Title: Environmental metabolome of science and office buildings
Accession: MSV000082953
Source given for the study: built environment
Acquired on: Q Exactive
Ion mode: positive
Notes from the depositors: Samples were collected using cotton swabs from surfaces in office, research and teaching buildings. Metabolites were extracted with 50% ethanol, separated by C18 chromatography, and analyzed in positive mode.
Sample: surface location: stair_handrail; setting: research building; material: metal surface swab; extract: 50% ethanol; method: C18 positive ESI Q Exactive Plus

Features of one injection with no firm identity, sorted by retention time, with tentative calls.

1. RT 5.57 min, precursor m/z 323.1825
BIG PEAKS, > 30 % | 323.183 [C16H28NaO5+ (precursor)]
SMALL PEAKS, ≤ 10 % | 57.070 [C4H9+], 67.054 [C5H7+], 69.070 [C5H9+], 71.086 [C5H11+], 79.054 [C6H7+], 81.070 [C6H9+], 83.085 [C6H11+], 93.070 [C7H9+], 95.085 [C7H11+], 105.070 [C8H9+], 107.085 [C8H11+], 109.101 [C8H13+], 119.085 [C9H11+], 121.101 [C9H13+], 123.080 [C8H11O+], 131.086 [C10H11+], 133.101 [C10H13+], 135.117 [C10H15+], 140.037, 145.101 [C11H13+], 147.117 [C11H15+], 153.091 [C9H13O2+], 159.117 [C12H15+], 269.190, 277.216, 287.200, 305.211
Assignment: Likely formula C16H28O5 ([M+Na]+, ion C16H28NaO5+). Estimated probability 0.73.

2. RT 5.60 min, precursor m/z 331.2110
BIG PEAKS, > 30 % | 87.044 [C4H7O2+], 115.039 [C5H7O3+], 163.148 [C12H19+], 181.159 [C12H21O+]
MID-SIZE PEAKS, 10–30 % | 67.054 [C5H7+], 69.070 [C5H9+], 76.039, 81.070 [C6H9+], 83.085 [C6H11+], 93.070 [C7H9+], 95.085 [C7H11+], 97.101 [C7H13+], 101.060 [C5H9O2+], 107.085 [C8H11+], 109.101 [C8H13+], 111.044 [C6H7O2+], 121.101 [C9H13+], 125.096 [C8H13O+], 129.054 [C6H9O3+], 133.049 [C5H9O4+], 135.117 [C10H15+], 147.065 [C6H11O4+], 149.060 [C9H9O2+], 189.112 [C9H17O4+], 199.169 [C12H23O2+], 270.278
SMALL PEAKS, ≤ 10 % | 57.070 [C4H9+], 111.080 [C7H11O+]
Assignment: Likely formula C17H30O6 ([M+H]+, ion C17H31O6+). Estimated probability 0.79.

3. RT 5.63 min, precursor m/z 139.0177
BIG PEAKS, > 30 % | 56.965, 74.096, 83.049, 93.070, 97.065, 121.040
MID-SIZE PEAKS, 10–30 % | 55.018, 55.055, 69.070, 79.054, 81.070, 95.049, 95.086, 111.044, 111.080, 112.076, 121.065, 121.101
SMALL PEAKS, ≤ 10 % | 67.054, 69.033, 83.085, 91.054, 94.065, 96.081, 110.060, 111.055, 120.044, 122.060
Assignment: Small ions: 55.055 C4H7+. No confident formula. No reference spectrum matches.

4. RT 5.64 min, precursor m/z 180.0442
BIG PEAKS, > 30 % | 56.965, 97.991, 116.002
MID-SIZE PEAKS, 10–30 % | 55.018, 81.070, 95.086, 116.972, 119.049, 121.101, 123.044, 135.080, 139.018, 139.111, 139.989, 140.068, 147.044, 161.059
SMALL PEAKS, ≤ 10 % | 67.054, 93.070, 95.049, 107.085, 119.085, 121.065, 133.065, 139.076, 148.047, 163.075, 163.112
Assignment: Small ions: 67.054 C5H7+, 55.018 C3H3O+. No confident formula. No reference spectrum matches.

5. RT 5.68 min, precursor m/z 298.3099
BIG PEAKS, > 30 % | 298.310 [C19H40NO+ (precursor)]
MID-SIZE PEAKS, 10–30 % | 257.222
SMALL PEAKS, ≤ 10 % | 55.054 [C4H7+], 57.070 [C4H9+], 60.081 [C3H10N+], 67.054 [C5H7+], 69.070 [C5H9+], 71.086 [C5H11+], 81.070 [C6H9+], 83.085 [C6H11+], 85.101 [C6H13+], 87.044, 90.055, 95.085 [C7H11+], 97.101 [C7H13+], 101.060, 107.085 [C8H11+], 109.101 [C8H13+], 115.039, 121.101 [C9H13+], 123.117 [C9H15+], 135.117 [C10H15+], 155.143 [C10H19O+], 170.190 [C11H24N+], 258.226, 263.200, 279.232, 281.211
Assignment: Ion formula probably C19H40NO+. Estimated probability 0.63.

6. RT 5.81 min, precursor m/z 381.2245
BIG PEAKS, > 30 % | 381.224 [C19H34NaO6+ (precursor)]
SMALL PEAKS, ≤ 10 % | 55.055 [C4H7+], 57.070 [C4H9+], 59.049 [C3H7O+], 67.054 [C5H7+], 69.070 [C5H9+], 71.086 [C5H11+], 81.070 [C6H9+], 83.085 [C6H11+], 85.065 [C5H9O+], 91.054 [C7H7+], 93.070 [C7H9+], 95.085 [C7H11+], 97.101 [C7H13+], 107.085 [C8H11+], 109.065 [C7H9O+], 109.101 [C8H13+], 119.085 [C9H11+], 121.101 [C9H13+], 125.096 [C8H13O+], 127.111 [C8H15O+], 133.101 [C10H13+], 135.116 [C10H15+], 147.117 [C11H15+], 149.132 [C11H17+], 165.055 [C9H9O3+], 171.063 [C6H12NaO4+], 173.079 [C6H14NaO4+]
Assignment: Ion formula probably C19H34NaO6+. Estimated probability 0.56.

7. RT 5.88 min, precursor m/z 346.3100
BIG PEAKS, > 30 % | 91.054 [C7H7+], 254.253
MID-SIZE PEAKS, 10–30 % | 58.065 [C3H8N+], 81.070 [C6H9+], 87.044, 95.085 [C7H11+], 115.039, 141.127 [C9H17O+], 162.091 [C10H12NO+], 211.209
SMALL PEAKS, ≤ 10 % | 57.070 [C4H9+], 67.054 [C5H7+], 69.070 [C5H9+], 71.086 [C5H11+], 83.085 [C6H11+], 93.070, 97.101 [C7H13+], 101.060, 107.085 [C8H11+], 109.101 [C8H13+], 111.044, 119.085 [C9H11+], 121.101 [C9H13+], 123.117 [C9H15+], 129.054, 135.117 [C10H15+], 147.065, 255.257
Assignment: Tentatively CC(=O)CCCCCCCCCCCC[N+](C)(C)Cc1ccccc1 or a related isomer (C23H40NO, [M]+). Estimated probability 0.67.
Candidates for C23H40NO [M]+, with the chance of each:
  CC(=O)CCCCCCCCCCCC[N+](C)(C)Cc1ccccc1: 0.67
  not listed: 0.33

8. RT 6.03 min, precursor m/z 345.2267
BIG PEAKS, > 30 % | 69.070 [C5H9+], 81.070 [C6H9+], 83.085 [C6H11+], 95.085 [C7H11+], 97.101 [C7H13+], 109.101 [C8H13+], 111.080 [C7H11O+], 129.091 [C7H13O2+], 175.096 [C8H15O4+], 211.205 [C14H27O+], 309.242
MID-SIZE PEAKS, 10–30 % | 55.055 [C4H7+], 67.054 [C5H7+], 91.054 [C7H7+], 99.092, 101.060 [C5H9O2+], 107.085 [C8H11+], 111.044 [C6H7O2+], 119.085 [C9H11+], 121.101 [C9H13+], 125.096 [C8H13O+], 129.054 [C6H9O3+], 135.117 [C10H15+], 147.065 [C6H11O4+], 163.148 [C12H19+], 181.159 [C12H21O+], 291.231, 327.253
Assignment: Likely formula C18H32O6 ([M+H]+, ion C18H33O6+). This scan alone may not settle the call. Estimated probability 0.91.
Candidates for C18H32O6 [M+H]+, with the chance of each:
  O=C(O)CCCCCCCCCCCOC(=O)CCCCC(=O)O (in silico): 0.11
  not listed: 0.89

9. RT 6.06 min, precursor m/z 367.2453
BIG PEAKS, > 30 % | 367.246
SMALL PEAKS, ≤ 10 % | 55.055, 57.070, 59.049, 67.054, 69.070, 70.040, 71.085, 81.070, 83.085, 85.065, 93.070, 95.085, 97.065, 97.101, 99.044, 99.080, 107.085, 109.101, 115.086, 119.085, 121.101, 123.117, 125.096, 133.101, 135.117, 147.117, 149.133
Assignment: Small ions: 149.133 C11H17+, 147.117 C11H15+, 135.117 C10H15+, 133.101 C10H13+, 125.096 C8H13O+, 123.117 C9H15+, 121.101 C9H13+, 119.085 C9H11+, 115.086 C5H11N2O+, 109.101 C8H13+, 107.085 C8H11+, 99.080 C6H11O+, 99.044 C5H7O2+, 97.101 C7H13+, 97.065 C6H9O+, 95.085 C7H11+, 93.070 C7H9+, 85.065 C5H9O+, 83.085 C6H11+, 81.070 C6H9+, 71.085 C5H11+, 70.040 C2H4N3+, 69.070 C5H9+, 67.054 C5H7+, 59.049 C3H7O+, 57.070 C4H9+, 55.055 C4H7+. Candidate ion formulas, none certain: C17H31N6O3+ 0.17. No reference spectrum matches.

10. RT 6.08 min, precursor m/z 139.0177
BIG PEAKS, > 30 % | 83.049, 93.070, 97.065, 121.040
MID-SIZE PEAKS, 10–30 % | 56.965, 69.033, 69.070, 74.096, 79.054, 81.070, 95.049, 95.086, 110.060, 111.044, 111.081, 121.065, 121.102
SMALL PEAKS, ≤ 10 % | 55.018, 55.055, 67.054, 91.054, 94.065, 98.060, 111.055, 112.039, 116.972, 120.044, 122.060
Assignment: Small ions: 55.055 C4H7+. No confident formula. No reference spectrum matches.

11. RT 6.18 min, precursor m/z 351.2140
BIG PEAKS, > 30 % | 351.214 [C18H32NaO5+ (precursor)]
MID-SIZE PEAKS, 10–30 % | 311.126
SMALL PEAKS, ≤ 10 % | 57.070 [C4H9+], 67.054 [C5H7+], 69.070 [C5H9+], 71.086 [C5H11+], 81.070 [C6H9+], 83.086 [C6H11+], 85.101 [C6H13+], 89.060, 93.070 [C7H9+], 95.085 [C7H11+], 101.060 [C5H9O2+], 105.070 [C8H9+], 107.085 [C8H11+], 109.101 [C8H13+], 119.085 [C9H11+], 121.101 [C9H13+], 126.022, 133.102 [C10H13+], 135.117 [C10H15+], 140.037, 142.938, 147.116 [C11H15+], 199.169 [C12H23O2+], 200.173, 315.231, 333.242
Assignment: Likely formula C18H32O5 ([M+Na]+, ion C18H32NaO5+). Estimated probability 0.72.

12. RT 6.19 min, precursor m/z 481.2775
BIG PEAKS, > 30 % | 481.276 [C24H42NaO8+ (precursor)]
MID-SIZE PEAKS, 10–30 % | 199.169 [C12H23O2+]
SMALL PEAKS, ≤ 10 % | 55.055 [C4H7+], 57.070 [C4H9+], 67.054 [C5H7+], 69.070 [C5H9+], 71.086 [C5H11+], 81.070 [C6H9+], 83.085 [C6H11+], 87.044 [C4H7O2+], 89.059 [C4H9O2+], 93.070 [C7H9+], 95.085 [C7H11+], 97.101 [C7H13+], 99.044 [C5H7O2+], 101.060 [C5H9O2+], 104.107, 107.085 [C8H11+], 109.101 [C8H13+], 121.101 [C9H13+], 123.117 [C9H15+], 125.096 [C8H13O+], 133.086 [C6H13O3+], 133.101 [C10H13+], 135.117 [C10H15+], 313.238 [C18H33O4+], 399.290, 427.281
Assignment: Likely formula C24H42O8 ([M+Na]+, ion C24H42NaO8+). Another ion of the same compound would help confirm this. Estimated probability 0.77.

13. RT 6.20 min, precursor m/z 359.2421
BIG PEAKS, > 30 % | 87.044 [C4H7O2+], 115.039 [C5H7O3+], 209.190 [C14H25O+], 226.216
MID-SIZE PEAKS, 10–30 % | 57.070 [C4H9+], 62.060, 69.070 [C5H9+], 81.070 [C6H9+], 83.085 [C6H11+], 95.085 [C7H11+], 97.101 [C7H13+], 109.101 [C8H13+], 121.101 [C9H13+], 133.049 [C5H9O4+], 135.117 [C10H15+], 191.179 [C14H23+], 227.200 [C14H27O2+], 227.220, 255.232 [C16H31O2+]
SMALL PEAKS, ≤ 10 % | 71.086 [C5H11+], 101.060 [C5H9O2+], 107.086 [C8H11+], 111.044 [C6H7O2+], 123.117 [C9H15+], 129.055 [C6H9O3+], 149.132 [C11H17+], 188.128, 256.235
Assignment: Likely formula C19H34O6 ([M+H]+, ion C19H35O6+). This scan alone may not settle the call. Estimated probability 0.83.

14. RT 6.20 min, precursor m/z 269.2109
BIG PEAKS, > 30 % | 95.085 [C7H11+], 98.060, 169.159 [C11H21O+], 209.190 [C14H25O+ loss of C2H4O2], 269.211 [C16H29O3+ (precursor)]
MID-SIZE PEAKS, 10–30 % | 57.070 [C4H9+], 67.054 [C5H7+], 69.070 [C5H9+], 71.086 [C5H11+], 81.070 [C6H9+], 83.085 [C6H11+], 85.101 [C6H13+], 86.060, 109.101 [C8H13+], 121.101 [C9H13+], 135.117 [C10H15+], 251.200 [C16H27O2+ loss of H2O]
SMALL PEAKS, ≤ 10 % | 55.054 [C4H7+], 79.054 [C6H7+], 93.070 [C7H9+], 97.101 [C7H13+], 99.063, 107.085 [C8H11+], 111.044 [C6H7O2+], 123.117 [C9H15+], 149.132 [C11H17+], 191.179 [C14H23+ loss of C2H6O3], 205.195 [C15H25+ loss of CH2O2 + H2O]
Assignment: The ion is C16H29O3+. May be an in-source fragment. Estimated probability 1.00.

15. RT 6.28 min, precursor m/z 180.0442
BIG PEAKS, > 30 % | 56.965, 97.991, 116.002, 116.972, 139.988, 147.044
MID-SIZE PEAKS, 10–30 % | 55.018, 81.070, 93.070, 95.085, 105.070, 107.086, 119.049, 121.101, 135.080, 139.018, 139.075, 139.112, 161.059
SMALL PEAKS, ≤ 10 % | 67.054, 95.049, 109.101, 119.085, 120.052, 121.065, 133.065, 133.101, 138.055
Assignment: Small ions: 105.070 C8H9+, 67.054 C5H7+, 55.018 C3H3O+. No confident formula. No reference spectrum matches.
